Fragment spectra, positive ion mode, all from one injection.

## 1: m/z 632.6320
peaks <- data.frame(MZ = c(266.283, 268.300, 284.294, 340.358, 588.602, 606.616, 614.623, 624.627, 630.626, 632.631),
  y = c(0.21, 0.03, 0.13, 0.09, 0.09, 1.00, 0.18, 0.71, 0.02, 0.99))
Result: Probably Cer 42:1;O2, C42H83NO3, as [M+H-H2O]+. Confidence 0.70. Retention time: 520 s.
Assigned peaks: 266.283 = C18H36N+ | 284.294 = C18H38NO+ | 340.358 = C22H46NO+ | 606.616 = C40H80NO2+ loss of C2H2 | 614.623 = C42H80NO+ loss of H2O | 632.631 = C42H82NO2+ precursor

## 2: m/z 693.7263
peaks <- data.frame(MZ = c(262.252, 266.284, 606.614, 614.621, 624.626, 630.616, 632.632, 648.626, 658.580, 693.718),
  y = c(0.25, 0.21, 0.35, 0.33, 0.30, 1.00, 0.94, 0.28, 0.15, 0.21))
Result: Likely inorganic or metal-containing ion. Confidence 0.80. Retention time: 521 s.

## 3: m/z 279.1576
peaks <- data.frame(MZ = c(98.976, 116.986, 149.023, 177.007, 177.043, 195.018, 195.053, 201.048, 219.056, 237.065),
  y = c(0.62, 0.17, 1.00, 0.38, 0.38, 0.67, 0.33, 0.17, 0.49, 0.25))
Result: Ion C16H23O4+, likely [M+H]+ of C16H22O4; structure open. Some main peaks are unassigned, so the spectrum may be mixed. Retention time: 522 s.

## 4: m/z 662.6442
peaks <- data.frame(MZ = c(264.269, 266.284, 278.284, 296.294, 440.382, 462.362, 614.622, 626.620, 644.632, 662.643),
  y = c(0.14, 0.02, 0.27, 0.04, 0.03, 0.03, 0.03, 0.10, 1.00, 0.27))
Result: Tentatively the lipid Cer 43:2;O2 (C43H83NO3, [M+H]+). Confidence 0.59. Retention time: 523 s.
Assigned peaks: 264.269 = C18H34N+ | 278.284 = C19H36N+ | 296.294 = C19H38NO+ | 626.620 = C43H80NO+ loss of 2 H2O | 644.632 = C43H82NO2+ loss of H2O | 662.643 = C43H84NO3+ precursor

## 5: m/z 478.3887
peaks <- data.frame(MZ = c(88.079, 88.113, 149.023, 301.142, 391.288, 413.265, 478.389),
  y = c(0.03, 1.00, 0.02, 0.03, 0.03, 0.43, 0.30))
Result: Tentative composition C29H52NO4+. This scan alone may not settle the call. Confidence 0.72. Retention time: 525 s.
Assigned peaks: 88.113 = C5H14N+ | 478.389 = C29H52NO4+ precursor

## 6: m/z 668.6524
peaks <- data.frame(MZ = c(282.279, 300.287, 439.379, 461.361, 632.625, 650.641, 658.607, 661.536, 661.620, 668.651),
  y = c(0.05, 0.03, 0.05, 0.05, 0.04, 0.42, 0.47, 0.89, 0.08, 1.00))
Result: Ion formula C42H86NO4+; adduct and structure open. Retention time: 526 s.

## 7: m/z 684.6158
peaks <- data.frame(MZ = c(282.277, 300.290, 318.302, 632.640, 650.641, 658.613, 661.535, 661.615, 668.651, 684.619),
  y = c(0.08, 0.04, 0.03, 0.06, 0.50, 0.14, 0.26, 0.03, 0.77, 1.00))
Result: Likely inorganic or metal-containing ion. Confidence 0.80. Retention time: 526 s.

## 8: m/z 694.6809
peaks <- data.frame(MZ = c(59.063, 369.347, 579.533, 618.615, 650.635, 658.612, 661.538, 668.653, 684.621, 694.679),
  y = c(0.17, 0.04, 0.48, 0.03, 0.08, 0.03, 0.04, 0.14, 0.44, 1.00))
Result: Likely inorganic or metal-containing ion. Confidence 0.80. Retention time: 526 s.

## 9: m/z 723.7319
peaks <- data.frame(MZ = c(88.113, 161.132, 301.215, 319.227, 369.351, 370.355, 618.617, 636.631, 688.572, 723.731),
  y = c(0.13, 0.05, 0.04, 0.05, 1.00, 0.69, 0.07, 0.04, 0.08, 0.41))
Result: Candidate ion formulas, none certain: C46H95N2O3+ (score 0.64, explains 75%). The first would be C46H94N2O3 as [M+H]+. Under C46H95N2O3+: peaks explained: 369.351 C27H45+, 161.132 C12H17+, 88.113 C5H14N+. Retention time: 526 s.

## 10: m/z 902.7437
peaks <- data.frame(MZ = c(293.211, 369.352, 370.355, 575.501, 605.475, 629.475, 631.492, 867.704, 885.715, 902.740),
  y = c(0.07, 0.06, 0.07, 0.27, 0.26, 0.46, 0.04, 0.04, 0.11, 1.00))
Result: Tentative composition C55H100NO8+. Retention time: 527 s.
Assigned peaks: 293.211 = C18H29O3+ | 369.352 = C27H45+ | 575.501 = C37H67O4+ | 605.475 = C37H65O6+ | 629.475 = C39H65O6+ | 631.492 = C39H67O6+ | 867.704 = C55H95O7+ loss of H2O + NH3 | 885.715 = C55H97O8+ loss of NH3 | 902.740 = C55H100NO8+ precursor

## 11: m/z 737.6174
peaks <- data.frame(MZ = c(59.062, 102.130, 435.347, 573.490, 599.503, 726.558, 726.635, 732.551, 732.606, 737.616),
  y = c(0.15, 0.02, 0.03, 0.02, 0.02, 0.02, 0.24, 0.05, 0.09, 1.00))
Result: Ion formula C47H81N2O4+; adduct and structure open. This ion alone may not settle the call. Retention time: 528 s.

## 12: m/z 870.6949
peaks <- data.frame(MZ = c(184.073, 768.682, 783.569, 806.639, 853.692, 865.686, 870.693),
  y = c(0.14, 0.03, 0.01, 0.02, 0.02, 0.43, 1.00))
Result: Tentative composition C50H97NO8P+. Retention time: 529 s.

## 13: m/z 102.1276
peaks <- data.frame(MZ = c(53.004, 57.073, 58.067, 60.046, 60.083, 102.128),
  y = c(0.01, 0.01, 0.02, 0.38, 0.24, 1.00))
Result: Tentative composition C6H16N+. May be an in-source fragment. Retention time: 530 s.

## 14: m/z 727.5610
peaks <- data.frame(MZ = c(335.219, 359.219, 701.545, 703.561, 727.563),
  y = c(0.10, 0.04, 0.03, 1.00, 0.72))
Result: Tentative composition C47H76NaO4+. This ion alone may not settle the call. Retention time: 531 s.

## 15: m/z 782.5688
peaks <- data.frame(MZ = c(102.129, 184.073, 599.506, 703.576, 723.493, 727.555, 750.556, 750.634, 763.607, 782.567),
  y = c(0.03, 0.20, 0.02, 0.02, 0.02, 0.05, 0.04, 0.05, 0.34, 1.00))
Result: Tentative composition C44H81NO8P+. Retention time: 531 s.

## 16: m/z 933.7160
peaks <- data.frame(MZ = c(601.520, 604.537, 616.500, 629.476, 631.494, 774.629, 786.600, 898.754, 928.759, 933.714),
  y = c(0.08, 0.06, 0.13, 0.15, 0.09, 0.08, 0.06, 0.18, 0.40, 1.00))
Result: Ion formula C57H98NaO8+; adduct and structure open. Likely class: Glycerolipids. This ion alone may not settle the call. Confidence 0.92. Retention time: 532 s.

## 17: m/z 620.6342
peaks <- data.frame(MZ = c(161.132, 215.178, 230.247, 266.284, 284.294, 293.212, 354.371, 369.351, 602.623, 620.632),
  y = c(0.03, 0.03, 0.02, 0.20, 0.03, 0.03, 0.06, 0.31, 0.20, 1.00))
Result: Ion formula C41H82NO2+; adduct and structure open. Confidence 0.95. Retention time: 533 s.
Assigned peaks: 161.132 = C12H17+ | 215.178 = C16H23+ | 230.247 = C14H32NO+ | 266.284 = C18H36N+ | 284.294 = C18H38NO+ | 354.371 = C23H48NO+ | 602.623 = C41H80NO+ loss of H2O | 620.632 = C41H82NO2+ precursor

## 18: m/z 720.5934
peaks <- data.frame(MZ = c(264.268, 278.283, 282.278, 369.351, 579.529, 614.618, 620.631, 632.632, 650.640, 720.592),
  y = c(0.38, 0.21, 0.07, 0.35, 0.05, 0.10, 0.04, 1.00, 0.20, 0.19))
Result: Ion formula C47H78NO4+; adduct and structure open. This scan alone may not settle the call. Some main peaks are unassigned, so the spectrum may be mixed. Retention time: 533 s.

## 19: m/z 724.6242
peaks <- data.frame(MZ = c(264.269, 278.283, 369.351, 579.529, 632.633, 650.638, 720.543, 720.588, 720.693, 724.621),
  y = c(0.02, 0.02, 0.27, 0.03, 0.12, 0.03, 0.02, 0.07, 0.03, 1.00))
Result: Tentative composition C47H82NO4+. Confidence 0.70. Retention time: 533 s.
Assigned peaks: 264.269 = C18H34N+ | 278.283 = C19H36N+ | 369.351 = C27H45+ | 724.621 = C47H82NO4+ precursor

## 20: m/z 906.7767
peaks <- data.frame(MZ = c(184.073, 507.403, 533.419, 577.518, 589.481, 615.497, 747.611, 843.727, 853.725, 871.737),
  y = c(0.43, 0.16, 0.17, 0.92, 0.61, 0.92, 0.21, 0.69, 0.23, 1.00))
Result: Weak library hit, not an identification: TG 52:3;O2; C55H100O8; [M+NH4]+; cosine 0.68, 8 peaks. Retention time: 534 s.

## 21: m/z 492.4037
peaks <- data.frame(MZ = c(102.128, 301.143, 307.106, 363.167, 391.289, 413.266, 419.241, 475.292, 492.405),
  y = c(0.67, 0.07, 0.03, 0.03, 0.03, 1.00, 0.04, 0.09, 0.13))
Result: Tentative composition C30H54NO4+. This scan alone may not settle the call. Some main peaks are unassigned, so the spectrum may be mixed. Retention time: 536 s.

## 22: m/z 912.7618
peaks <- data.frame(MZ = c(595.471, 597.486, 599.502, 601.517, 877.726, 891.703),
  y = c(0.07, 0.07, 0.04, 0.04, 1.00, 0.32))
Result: Tentative composition C57H102NO7+. Retention time: 537 s.
Assigned peaks: 595.471 = C39H63O4+ | 597.486 = C39H65O4+ | 599.502 = C39H67O4+ | 601.517 = C39H69O4+ | 877.726 = C57H97O6+ loss of H2O + NH3

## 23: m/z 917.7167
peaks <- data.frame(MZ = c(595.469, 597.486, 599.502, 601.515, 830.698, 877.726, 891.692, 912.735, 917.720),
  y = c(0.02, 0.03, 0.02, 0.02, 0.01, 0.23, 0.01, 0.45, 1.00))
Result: Ion formula C57H98NaO7+; adduct and structure open. This ion alone may not settle the call. Retention time: 537 s.

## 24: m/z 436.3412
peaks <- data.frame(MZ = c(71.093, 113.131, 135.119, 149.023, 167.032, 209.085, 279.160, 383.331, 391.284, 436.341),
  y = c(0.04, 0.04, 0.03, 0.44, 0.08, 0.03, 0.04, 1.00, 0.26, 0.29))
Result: Ion formula C26H46NO4+; adduct and structure open. This scan alone may not settle the call. Some main peaks are unassigned, so the spectrum may be mixed. Retention time: 538 s.

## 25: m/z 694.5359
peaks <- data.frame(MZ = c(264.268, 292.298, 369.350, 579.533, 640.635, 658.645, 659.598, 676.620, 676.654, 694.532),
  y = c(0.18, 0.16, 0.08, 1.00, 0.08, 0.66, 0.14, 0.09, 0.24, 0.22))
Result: Tentative composition C37H77NO8P+. Retention time: 538 s.

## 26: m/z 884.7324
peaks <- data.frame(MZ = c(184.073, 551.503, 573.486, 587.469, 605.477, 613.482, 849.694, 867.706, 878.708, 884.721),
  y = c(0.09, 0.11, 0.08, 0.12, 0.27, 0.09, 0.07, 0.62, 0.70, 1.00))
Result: Tentative composition C53H99NNaO7+. This ion alone may not settle the call. Confidence 0.88. Retention time: 539 s.
Assigned peaks: 184.073 = C10H11NNaO+ | 613.482 = C37H66NaO5+ | 867.706 = C53H96NaO7+ loss of NH3

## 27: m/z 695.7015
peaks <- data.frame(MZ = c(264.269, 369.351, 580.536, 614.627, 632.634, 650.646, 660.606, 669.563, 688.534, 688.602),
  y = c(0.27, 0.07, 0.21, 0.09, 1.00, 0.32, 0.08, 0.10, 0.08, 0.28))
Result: Mass differences fit C2H7N to 650.646. Candidate ion formulas, none certain: C44H91N2O3+ (score 0.50, explains 54%). Retention time: 541 s.

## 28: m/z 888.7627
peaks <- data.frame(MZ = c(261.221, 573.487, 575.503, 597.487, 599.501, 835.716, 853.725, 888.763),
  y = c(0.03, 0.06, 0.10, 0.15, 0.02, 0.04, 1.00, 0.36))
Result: Ion C55H102NO7+, likely [M+NH4]+ of C55H98O7; structure open. Likely class: Glycerolipids. Confidence 0.99. Retention time: 547 s.
Assigned peaks: 573.487 = C37H65O4+ | 575.503 = C37H67O4+ | 853.725 = C55H97O6+ loss of H2O + NH3 | 888.763 = C55H102NO7+ precursor

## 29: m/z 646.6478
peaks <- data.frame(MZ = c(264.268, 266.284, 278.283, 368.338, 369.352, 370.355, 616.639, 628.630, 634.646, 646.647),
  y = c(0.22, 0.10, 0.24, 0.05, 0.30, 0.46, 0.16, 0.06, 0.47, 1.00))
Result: Tentative composition C43H84NO2+. Confidence 0.77. Retention time: 548 s.
Assigned peaks: 264.268 = C18H34N+ | 266.284 = C18H36N+ | 278.283 = C19H36N+ | 616.639 = C42H82NO+ loss of CH2O | 646.647 = C43H84NO2+ precursor

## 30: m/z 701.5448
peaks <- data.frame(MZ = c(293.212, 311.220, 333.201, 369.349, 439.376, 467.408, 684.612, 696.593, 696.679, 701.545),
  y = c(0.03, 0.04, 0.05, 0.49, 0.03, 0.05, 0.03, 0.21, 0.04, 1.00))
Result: Ion C45H74NaO4+, likely [M+Na]+ of C45H74O4; structure open. Likely class: Steroids and steroid derivatives. This ion alone may not settle the call. Confidence 0.80. Retention time: 548 s.
Assigned peaks: 293.212 = C18H29O3+ | 701.545 = C45H74NaO4+ precursor

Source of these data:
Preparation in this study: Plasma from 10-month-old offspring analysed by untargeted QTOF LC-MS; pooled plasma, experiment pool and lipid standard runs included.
Run type: pooled QC
Project: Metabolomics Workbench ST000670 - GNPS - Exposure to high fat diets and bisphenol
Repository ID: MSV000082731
